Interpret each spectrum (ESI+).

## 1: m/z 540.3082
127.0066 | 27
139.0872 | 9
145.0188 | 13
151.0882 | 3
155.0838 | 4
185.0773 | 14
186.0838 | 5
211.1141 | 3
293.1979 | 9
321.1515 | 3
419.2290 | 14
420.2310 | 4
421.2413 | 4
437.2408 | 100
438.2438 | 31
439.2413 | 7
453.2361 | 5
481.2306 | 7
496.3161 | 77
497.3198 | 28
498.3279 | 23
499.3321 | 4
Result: Losses from the precursor: CO2 to 496.3161. By mass alone: 139.0872 C7H11N2O+. It comes off at 210 s.

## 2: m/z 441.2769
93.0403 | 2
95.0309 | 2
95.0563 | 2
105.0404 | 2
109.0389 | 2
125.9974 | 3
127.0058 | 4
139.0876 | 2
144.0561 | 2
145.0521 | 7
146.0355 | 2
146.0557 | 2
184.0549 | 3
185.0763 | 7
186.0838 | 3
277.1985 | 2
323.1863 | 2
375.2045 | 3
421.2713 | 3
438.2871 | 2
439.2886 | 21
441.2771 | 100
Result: Losses from the precursor: HF to 421.2713. By mass alone: 109.0389 C5H5N2O+. It comes off at 238 s.

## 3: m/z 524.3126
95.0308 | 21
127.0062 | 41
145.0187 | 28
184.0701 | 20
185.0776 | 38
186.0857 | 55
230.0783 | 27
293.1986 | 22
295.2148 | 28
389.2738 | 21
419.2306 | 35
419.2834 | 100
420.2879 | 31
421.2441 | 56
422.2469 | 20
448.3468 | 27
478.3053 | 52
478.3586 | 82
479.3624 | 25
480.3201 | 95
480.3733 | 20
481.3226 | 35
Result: Losses from the precursor: CO2 to 480.3201, CH2O2 to 478.3053. It comes off at 227 s.

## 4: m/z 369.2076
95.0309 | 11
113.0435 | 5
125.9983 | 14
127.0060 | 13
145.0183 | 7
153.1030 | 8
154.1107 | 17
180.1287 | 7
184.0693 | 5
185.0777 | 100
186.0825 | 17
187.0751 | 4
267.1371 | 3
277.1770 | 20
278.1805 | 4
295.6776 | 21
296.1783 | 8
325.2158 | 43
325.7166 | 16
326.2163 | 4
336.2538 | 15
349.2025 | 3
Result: Losses from the precursor: CO2 to 325.2158. By mass alone: 153.1030 C8H13N2O+. It comes off at 176 s.

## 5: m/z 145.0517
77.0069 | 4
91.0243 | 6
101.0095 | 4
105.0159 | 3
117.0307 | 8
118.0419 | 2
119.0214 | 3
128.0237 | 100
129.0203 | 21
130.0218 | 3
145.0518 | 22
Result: Losses from the precursor: NH3 to 128.0237. Ranked ion formulas (unconfirmed): C7H5N4+, score 0.90. It comes off at 175 s.

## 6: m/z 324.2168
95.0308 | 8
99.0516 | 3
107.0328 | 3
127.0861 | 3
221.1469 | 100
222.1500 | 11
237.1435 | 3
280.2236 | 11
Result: Best ion formula, uncertain: C18H30NO4+. A better scan would help confirm this. Some main peaks are unassigned, so the spectrum may be mixed. It comes off at 137 s.

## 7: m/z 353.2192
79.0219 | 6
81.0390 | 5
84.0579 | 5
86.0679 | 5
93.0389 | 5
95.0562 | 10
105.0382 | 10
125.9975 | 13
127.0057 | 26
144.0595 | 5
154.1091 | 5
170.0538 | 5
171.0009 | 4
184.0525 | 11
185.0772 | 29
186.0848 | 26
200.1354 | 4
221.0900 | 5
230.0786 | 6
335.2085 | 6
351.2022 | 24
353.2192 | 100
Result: Best ion formula, uncertain: C20H30N2NaO2+. A better scan would help confirm this. It comes off at 237 s.

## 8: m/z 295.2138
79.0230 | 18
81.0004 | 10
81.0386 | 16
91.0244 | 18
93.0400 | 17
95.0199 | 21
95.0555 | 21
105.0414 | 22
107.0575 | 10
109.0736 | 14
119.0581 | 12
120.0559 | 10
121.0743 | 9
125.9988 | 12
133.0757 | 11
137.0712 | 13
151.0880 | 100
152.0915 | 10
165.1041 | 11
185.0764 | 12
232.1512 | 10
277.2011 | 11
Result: By mass alone: 137.0712 C7H9N2O+, 133.0757 C8H9N2+. It comes off at 231 s.

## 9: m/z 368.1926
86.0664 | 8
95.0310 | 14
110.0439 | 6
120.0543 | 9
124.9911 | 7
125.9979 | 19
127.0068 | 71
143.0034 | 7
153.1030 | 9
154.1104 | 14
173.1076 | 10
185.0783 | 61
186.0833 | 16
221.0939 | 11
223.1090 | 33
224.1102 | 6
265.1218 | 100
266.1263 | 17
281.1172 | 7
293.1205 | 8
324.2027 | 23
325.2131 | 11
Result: Losses from the precursor: CO2 to 324.2027. By mass alone: 173.1076 C11H13N2+, 153.1030 C8H13N2O+. It comes off at 172 s.

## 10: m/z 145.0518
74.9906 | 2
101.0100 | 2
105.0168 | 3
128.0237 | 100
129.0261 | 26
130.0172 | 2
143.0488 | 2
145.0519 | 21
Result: Ranked ion formulas (unconfirmed): C7H5N4+, score 0.85. It comes off at 98 s.

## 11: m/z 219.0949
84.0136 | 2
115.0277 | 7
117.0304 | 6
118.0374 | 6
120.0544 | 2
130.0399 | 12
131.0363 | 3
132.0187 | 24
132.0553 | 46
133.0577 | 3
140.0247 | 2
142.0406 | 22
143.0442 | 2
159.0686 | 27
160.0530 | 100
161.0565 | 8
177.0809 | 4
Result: No confident match or formula. It comes off at 147 s.

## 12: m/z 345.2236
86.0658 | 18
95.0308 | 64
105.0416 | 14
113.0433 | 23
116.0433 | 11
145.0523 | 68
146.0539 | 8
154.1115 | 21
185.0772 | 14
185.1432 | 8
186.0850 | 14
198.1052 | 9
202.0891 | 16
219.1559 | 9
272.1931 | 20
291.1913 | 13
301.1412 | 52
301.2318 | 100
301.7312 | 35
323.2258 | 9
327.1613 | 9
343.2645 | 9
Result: Losses from the precursor: CO2 to 301.2318, 3 H2O to 291.1913. It comes off at 170 s.

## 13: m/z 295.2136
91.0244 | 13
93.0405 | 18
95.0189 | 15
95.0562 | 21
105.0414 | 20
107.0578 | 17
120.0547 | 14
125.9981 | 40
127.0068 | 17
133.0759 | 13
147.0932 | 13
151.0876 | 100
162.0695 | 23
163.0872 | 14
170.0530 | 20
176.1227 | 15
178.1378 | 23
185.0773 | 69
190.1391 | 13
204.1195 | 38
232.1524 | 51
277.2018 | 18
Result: Losses from the precursor: H2O to 277.2018. By mass alone: 133.0759 C8H9N2+. It comes off at 230 s.

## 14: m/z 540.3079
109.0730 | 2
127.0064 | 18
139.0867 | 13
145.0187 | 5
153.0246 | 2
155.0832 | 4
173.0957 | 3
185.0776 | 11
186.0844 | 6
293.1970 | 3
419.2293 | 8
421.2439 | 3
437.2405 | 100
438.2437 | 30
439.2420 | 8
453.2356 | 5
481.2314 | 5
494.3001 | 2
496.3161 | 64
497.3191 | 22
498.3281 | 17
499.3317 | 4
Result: Losses from the precursor: CO2 to 496.3161. By mass alone: 139.0867 C7H11N2O+. It comes off at 207 s.

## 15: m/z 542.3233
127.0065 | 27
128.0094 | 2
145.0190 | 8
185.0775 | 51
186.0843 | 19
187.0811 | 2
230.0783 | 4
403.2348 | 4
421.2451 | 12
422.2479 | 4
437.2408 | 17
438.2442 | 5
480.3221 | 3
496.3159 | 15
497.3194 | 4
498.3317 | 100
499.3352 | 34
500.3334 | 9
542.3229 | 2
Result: Losses from the precursor: CO2 to 498.3317, CH2O2 to 496.3159. It comes off at 201 s.

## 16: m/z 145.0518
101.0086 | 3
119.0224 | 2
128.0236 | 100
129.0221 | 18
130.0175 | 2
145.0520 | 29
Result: Ranked ion formulas (unconfirmed): C7H5N4+, score 0.91. It comes off at 141 s.

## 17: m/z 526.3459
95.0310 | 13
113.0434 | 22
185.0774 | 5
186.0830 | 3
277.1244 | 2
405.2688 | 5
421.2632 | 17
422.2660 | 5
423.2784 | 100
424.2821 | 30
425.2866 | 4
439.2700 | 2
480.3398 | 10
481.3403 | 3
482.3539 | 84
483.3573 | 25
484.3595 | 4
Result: Losses from the precursor: CO2 to 482.3539, CH2O2 to 480.3398. It comes off at 194 s.

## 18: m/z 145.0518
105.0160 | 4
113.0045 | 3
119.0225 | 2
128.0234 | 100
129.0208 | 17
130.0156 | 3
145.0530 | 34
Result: Ranked ion formulas (unconfirmed): C7H5N4+, score 0.90. It comes off at 179 s.

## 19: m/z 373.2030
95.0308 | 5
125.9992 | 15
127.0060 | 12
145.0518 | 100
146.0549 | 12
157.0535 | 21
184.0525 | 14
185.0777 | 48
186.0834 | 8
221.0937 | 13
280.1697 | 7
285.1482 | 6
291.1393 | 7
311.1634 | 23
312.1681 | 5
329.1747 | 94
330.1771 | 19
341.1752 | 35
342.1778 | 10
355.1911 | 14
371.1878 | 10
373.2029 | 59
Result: Losses from the precursor: H2O to 355.1911, CH4O to 341.1752. It comes off at 191 s.

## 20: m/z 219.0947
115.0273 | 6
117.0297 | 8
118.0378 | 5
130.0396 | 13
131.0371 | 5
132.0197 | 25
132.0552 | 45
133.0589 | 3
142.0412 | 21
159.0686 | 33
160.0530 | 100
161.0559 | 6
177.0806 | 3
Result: No annotation. It comes off at 149 s.

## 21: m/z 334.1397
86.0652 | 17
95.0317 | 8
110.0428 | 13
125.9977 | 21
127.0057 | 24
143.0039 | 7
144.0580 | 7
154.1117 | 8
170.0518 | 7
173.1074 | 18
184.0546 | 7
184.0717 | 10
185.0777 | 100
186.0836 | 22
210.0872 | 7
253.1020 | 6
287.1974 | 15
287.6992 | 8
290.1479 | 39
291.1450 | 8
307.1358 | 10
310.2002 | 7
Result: Losses from the precursor: CO2 to 290.1479. By mass alone: 173.1074 C11H13N2+. It comes off at 162 s.

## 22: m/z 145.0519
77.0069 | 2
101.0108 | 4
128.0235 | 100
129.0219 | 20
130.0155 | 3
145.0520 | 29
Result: Ranked ion formulas (unconfirmed): C7H5N4+, score 0.87. It comes off at 105 s.

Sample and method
Sample origin: Leucopaxillus albissimus
MS platform: impact HD
Study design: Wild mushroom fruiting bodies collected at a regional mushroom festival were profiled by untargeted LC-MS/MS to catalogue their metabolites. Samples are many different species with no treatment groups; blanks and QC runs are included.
Material: mushroom fruiting body tissue
Extract: methanol
Setting: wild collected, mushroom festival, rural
Study: Mount Pisgah Mushrooms 2019 Samples
Repository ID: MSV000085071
